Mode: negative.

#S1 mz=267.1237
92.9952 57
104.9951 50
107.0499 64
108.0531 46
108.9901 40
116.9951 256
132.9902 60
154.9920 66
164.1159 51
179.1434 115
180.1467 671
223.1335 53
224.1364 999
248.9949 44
Composition C14H19O5-; not identified further. This scan alone may not settle the call. Much of the strong signal is not assigned to this ion. Elutes at 9.0 min. Energy setting: 35.

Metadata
Organism: Homo sapiens
Acquired on: Thermo Orbitrap Fusion Lumos Tribrid
Study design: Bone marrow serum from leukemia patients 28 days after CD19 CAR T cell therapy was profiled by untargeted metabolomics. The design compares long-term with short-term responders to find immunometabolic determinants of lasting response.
Sample: clinical group: leukemia, long-term responder to CD19 CAR T therapy; treatment: CD19 CAR T cell therapy; material: bone marrow serum; time: day 28 after CAR T infusion; method: reversed-phase negative
Data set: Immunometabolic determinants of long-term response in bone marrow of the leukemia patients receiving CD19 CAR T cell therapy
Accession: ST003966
